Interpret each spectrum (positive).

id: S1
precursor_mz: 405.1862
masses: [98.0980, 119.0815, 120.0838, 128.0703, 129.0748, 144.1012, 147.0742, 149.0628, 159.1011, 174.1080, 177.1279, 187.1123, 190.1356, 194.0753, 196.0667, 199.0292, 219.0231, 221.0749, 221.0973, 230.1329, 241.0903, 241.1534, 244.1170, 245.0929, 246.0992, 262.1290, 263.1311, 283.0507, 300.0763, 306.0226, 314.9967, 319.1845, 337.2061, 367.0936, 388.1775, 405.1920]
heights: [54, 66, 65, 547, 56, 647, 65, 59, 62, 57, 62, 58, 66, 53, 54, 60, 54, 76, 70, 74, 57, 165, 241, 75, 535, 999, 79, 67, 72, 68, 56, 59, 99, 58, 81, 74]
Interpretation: Low-mass fragments fit 119.0815 C4H11N2O2+. Elutes at 88 s.

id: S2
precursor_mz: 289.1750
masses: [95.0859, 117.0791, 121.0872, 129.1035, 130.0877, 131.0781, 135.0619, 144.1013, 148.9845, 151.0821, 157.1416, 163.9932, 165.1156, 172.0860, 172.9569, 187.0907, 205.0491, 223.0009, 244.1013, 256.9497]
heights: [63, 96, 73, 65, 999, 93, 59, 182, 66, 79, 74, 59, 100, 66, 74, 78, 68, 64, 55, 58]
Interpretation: Best ion formula, uncertain: C13H25N2O5+. This scan alone may not settle the call. Elutes at 106 s.

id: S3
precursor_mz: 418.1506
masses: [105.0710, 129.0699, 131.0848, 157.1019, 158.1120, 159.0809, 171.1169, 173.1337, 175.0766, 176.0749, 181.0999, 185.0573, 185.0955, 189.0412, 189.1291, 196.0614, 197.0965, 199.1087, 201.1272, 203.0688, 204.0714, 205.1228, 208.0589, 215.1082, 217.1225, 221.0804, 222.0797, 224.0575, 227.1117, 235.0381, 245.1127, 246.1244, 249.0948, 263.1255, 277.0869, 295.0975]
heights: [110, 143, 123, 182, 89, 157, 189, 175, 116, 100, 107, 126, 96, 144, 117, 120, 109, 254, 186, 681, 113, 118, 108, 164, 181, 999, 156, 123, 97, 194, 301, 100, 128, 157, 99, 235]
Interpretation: Low-mass fragments fit 173.1337 C13H17+, 171.1169 C13H15+, 157.1019 C12H13+, 129.0699 C10H9+. Elutes at 128 s.

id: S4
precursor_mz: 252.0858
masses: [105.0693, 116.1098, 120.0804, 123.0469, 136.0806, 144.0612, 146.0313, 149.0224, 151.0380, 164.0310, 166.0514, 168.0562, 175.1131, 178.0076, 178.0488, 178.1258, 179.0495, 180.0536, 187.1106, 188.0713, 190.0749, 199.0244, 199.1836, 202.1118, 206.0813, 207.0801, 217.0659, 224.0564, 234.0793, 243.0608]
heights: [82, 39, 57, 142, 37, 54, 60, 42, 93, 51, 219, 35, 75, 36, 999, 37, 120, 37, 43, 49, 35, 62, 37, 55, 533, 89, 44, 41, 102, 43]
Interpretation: Best ion formula, uncertain: C12H14NO5+. This scan alone may not settle the call. Elutes at 134 s.

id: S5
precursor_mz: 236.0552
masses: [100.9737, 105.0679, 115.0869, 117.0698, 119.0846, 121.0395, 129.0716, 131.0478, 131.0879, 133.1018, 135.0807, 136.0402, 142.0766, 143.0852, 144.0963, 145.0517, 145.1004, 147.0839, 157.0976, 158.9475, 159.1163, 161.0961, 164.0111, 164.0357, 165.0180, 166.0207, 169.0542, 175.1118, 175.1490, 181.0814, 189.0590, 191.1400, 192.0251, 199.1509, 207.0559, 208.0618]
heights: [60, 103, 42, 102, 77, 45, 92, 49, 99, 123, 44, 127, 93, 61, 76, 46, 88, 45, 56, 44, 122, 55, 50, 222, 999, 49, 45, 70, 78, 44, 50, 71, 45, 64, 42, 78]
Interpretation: Best ion formula, uncertain: C11H10NO5+. Elutes at 151 s.
Peak formulas, by exact mass: 117.0698 C9H9+ | 136.0402 C7H6NO2+ | 165.0180 C8H5O4+ (C3H5NO lost) | 208.0618 C10H10NO4+ (CO lost)

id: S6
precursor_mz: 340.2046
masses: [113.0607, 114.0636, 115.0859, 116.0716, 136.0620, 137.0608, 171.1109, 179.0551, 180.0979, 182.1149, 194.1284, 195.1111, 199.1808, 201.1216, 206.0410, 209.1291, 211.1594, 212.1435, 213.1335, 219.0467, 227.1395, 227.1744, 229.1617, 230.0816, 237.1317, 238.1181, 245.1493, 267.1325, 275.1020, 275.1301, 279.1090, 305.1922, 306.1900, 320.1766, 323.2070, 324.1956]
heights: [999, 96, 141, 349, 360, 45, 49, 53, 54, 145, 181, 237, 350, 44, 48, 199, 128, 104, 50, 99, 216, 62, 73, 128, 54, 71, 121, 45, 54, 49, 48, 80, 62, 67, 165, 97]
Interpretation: Low-mass fragments fit 116.0716 C5H10NO2+, 115.0859 C5H11N2O+, 113.0607 C6H9O2+. Elutes at 163 s.

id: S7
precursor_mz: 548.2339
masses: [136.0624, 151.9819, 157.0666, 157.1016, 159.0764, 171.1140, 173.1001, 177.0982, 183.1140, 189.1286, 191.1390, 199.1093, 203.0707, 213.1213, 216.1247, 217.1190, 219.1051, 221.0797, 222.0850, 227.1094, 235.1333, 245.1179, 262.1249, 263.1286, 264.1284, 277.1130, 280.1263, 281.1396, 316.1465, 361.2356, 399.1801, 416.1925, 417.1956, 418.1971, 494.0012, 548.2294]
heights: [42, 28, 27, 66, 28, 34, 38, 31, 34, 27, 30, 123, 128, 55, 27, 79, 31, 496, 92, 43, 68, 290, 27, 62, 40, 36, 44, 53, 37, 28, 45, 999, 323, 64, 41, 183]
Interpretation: Neutral losses: C5H8O4 to 416.1925. Low-mass fragments fit 157.1016 C12H13+. Elutes at 170 s.

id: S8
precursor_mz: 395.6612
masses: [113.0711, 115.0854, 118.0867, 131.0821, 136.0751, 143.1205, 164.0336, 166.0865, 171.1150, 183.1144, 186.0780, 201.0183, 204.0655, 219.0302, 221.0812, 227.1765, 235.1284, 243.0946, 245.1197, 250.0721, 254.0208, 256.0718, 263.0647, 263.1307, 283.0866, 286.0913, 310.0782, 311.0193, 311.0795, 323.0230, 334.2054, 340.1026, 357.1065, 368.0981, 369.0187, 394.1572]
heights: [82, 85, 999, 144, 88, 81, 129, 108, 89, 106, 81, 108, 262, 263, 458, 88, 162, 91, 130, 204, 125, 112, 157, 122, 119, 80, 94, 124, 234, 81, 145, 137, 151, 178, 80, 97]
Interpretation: Low-mass fragments fit 118.0867 C5H12NO2+, 113.0711 C5H9N2O+. Elutes at 172 s.

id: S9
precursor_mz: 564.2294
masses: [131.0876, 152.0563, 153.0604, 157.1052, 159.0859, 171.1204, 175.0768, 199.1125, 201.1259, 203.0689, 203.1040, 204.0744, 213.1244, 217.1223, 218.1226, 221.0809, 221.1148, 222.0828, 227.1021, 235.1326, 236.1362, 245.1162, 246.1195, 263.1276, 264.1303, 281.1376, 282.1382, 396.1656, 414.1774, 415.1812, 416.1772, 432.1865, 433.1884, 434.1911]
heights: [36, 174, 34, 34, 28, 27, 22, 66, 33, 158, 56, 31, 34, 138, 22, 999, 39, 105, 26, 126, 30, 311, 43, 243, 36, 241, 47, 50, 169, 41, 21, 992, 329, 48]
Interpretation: Best ion formula, uncertain: C25H34N5O10+. Elutes at 174 s.
Peak formulas, by exact mass: 199.1125 C14H15O+ | 203.0689 C10H9N3O2+• | 203.1040 C8H15N2O4+ | 217.1223 C14H17O2+ | 221.0809 C12H13O4+ | 235.1326 C14H19O3+ | 245.1162 C13H15N3O2+• | 263.1276 C15H19O4+

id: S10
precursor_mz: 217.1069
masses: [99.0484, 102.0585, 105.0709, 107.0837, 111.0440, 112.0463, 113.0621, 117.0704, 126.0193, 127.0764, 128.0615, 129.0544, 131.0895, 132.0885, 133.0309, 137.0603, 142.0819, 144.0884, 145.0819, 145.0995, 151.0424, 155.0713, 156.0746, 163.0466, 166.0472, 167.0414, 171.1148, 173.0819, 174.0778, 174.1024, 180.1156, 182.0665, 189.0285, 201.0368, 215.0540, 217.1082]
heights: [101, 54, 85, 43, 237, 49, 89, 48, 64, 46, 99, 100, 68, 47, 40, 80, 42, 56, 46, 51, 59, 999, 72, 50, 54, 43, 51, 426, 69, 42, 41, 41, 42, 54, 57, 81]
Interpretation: Best ion formula, uncertain: C10H17O5+. Elutes at 176 s.
Peak formulas, by exact mass: 105.0709 C8H9+ | 111.0440 C6H7O2+ | 117.0704 C9H9+ | 127.0764 C7H11O2+ (C3H6O3 lost) | 129.0544 C6H9O3+ (C4H8O2 lost) | 137.0603 C8H9O2+ (C2H8O3 lost) | 155.0713 C8H11O3+ (C2H6O2 lost) | 173.0819 C8H13O4+ (C2H4O lost) | 217.1082 C10H17O5+ precursor

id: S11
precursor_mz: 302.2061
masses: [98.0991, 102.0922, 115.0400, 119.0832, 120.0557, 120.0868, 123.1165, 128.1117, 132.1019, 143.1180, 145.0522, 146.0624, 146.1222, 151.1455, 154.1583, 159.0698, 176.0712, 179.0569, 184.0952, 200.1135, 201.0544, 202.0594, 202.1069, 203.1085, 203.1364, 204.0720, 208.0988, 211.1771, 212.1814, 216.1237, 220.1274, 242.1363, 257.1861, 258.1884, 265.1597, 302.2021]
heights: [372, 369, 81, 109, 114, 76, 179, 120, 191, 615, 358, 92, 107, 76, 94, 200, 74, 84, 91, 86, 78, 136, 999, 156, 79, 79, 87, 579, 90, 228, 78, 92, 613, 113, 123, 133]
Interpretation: Best ion formula, uncertain: C14H28N3O4+. The call may need more than this one scan. Elutes at 179 s.
Peak formulas, by exact mass: 102.0922 C5H12NO+ | 115.0400 C5H7O3+ | 120.0557 C6H6N3+ | 123.1165 C9H15+ | 132.1019 C6H14NO2+ | 143.1180 C7H15N2O+ | 145.0522 C9H7NO+• | 202.1069 C9H16NO4+ | 216.1237 C10H18NO4+ (C4H10N2 lost) | 257.1861 C13H25N2O3+ (CH3NO lost)

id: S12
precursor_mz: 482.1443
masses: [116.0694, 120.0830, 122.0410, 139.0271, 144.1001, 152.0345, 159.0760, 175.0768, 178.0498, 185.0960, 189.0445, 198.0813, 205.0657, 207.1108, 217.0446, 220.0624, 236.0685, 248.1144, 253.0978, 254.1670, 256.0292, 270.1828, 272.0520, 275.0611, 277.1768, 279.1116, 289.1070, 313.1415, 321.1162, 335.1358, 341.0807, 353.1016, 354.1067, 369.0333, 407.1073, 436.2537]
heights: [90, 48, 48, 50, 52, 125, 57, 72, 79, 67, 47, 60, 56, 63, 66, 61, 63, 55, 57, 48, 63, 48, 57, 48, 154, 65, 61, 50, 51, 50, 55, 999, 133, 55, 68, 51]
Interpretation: Neutral losses: C5H7NO3 to 353.1016. Low-mass fragments fit 159.0760 C6H11N2O3+. Elutes at 181 s.

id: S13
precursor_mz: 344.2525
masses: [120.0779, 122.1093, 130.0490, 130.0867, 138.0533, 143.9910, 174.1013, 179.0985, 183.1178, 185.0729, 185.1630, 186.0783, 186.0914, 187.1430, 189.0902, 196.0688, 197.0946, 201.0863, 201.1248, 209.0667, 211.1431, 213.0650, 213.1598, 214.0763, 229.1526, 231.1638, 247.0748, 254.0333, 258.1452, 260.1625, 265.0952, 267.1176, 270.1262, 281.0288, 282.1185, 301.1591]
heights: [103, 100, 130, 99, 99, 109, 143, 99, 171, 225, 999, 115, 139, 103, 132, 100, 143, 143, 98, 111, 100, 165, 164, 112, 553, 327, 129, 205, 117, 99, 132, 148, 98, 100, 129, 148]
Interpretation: Best ion formula, uncertain: C17H34N3O4+. This scan alone may not settle the call. Some main peaks are unassigned, so the spectrum may be mixed. Elutes at 182 s.

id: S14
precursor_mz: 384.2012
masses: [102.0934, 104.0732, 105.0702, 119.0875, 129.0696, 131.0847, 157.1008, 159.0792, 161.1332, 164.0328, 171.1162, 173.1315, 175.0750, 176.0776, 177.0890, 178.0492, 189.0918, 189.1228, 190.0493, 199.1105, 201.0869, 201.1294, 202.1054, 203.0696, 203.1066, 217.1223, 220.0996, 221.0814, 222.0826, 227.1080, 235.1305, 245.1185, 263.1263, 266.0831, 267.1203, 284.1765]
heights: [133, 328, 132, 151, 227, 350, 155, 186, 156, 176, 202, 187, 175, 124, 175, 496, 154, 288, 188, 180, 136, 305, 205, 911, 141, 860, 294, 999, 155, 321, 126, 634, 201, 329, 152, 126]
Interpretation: The ion is C19H30NO7+. Elutes at 183 s.

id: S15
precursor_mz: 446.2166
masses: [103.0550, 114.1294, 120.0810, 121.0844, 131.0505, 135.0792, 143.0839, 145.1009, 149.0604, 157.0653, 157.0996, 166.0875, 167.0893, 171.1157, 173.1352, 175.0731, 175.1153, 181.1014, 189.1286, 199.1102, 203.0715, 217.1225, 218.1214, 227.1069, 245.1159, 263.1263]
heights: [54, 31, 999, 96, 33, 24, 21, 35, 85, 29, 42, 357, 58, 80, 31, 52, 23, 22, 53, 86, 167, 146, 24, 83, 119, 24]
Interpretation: Best ion formula, uncertain: C24H32NO7+. Elutes at 216 s.
Peak formulas, by exact mass: 103.0550 C8H7+ | 120.0810 C8H10N+ | 149.0604 C9H9O2+ | 166.0875 C9H12NO2+ | 189.1286 C13H17O+ | 203.0715 C12H11O3+ | 217.1225 C14H17O2+ | 227.1069 C15H15O2+
Candidates for C24H31NO7 [M+H]+, with the chance of each: CC(C)C1CCC2(O)COC(=O)C2C1C=C(CO)C(=O)NC(Cc1ccccc1)C(=O)O (in silico): 0.14 | something else: 0.86

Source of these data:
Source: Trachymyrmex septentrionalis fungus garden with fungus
Instrument: maXis
Method: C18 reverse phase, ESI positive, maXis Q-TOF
Material: fungus garden
Strain: JKS1884
Extract: dichloromethane-methanol 2:1
Study: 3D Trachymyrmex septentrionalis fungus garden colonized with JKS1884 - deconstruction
